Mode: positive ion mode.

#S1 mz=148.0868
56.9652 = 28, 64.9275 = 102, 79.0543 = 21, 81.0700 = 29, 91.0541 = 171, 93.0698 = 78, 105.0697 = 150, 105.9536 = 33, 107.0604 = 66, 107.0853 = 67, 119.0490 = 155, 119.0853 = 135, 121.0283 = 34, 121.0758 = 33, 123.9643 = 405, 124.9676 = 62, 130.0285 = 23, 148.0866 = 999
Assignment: C8H10N3+; most likely C8H9N3 as [M+H]+. No structure assigned. It comes off at 7.4 min.

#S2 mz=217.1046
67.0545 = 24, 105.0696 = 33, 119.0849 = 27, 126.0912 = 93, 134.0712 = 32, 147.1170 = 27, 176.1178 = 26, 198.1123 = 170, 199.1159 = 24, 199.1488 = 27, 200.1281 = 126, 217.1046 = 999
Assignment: Likely inorganic or metal-containing ion. A better scan would help confirm this. (p = 0.78). It comes off at 7.2 min.

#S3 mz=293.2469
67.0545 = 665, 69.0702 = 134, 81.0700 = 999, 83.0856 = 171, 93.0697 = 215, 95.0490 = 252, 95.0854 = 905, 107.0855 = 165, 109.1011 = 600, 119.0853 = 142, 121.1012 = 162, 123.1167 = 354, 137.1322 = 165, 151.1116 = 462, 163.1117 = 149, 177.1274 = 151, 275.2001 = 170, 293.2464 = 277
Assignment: Tentatively the lipid FA 18:3 methyl ester (C19H32O2, [M+H]+). (p = 0.83). It comes off at 7.2 min.
Peak formulas, by exact mass: 67.0545 C5H7+ | 69.0702 C5H9+ | 81.0700 C6H9+ | 83.0856 C6H11+ | 93.0697 C7H9+ | 95.0490 C6H7O+ | 95.0854 C7H11+ | 107.0855 C8H11+ | 109.1011 C8H13+ | 119.0853 C9H11+ | 121.1012 C9H13+ | 123.1167 C9H15+ | 137.1322 C10H17+ | 151.1116 C10H15O+ | 163.1117 C11H15O+ | 177.1274 C12H17O+ | 293.2464 precursor

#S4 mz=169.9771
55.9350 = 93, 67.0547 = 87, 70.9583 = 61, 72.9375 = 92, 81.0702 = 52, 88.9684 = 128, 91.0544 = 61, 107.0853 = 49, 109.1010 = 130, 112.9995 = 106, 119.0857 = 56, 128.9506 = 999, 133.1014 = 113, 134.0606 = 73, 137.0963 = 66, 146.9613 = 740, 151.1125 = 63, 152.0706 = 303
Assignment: Likely inorganic or metal-containing ion. (p = 0.80). It comes off at 7.3 min.

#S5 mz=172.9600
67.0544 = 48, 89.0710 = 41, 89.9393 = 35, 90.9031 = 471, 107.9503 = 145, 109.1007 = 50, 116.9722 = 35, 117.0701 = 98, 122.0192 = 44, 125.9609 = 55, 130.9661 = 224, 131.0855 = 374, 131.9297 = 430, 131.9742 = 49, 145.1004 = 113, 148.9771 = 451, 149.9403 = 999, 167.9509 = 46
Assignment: Likely inorganic or metal-containing ion. (p = 0.80). It comes off at 7.2 min.

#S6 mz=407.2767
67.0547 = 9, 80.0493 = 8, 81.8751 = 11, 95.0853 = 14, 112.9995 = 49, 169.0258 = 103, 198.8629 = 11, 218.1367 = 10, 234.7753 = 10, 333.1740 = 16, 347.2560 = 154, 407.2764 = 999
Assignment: Tentative composition C22H40NaO5+. A better scan would help confirm this. (p = 0.74). It comes off at 7.4 min.
Peak formulas, by exact mass: 67.0547 C5H7+ | 95.0853 C7H11+ | 347.2560 C20H36NaO3+ (C2H4O2 lost) | 407.2764 precursor

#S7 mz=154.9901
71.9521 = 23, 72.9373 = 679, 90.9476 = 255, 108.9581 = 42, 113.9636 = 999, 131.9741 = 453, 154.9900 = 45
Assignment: Likely inorganic or metal-containing ion. (p = 0.80). It comes off at 7.3 min.

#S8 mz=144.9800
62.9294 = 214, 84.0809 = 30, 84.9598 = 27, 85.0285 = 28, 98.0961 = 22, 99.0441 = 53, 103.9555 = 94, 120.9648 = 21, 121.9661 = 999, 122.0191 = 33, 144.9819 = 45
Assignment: Likely inorganic or metal-containing ion. (p = 0.80). It comes off at 7.4 min.

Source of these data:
Source given for the study: C57BL/6N
Mass spectrometer: Q Exactive
This injection: time: surgery; material: control food; extract: methanol-water (1:1); latitude and longitude as deposited: 42.06 N, 87.67 W; method: C18 reverse phase, positive mode, Q Exactive
Dataset: ONR Primary - Stool
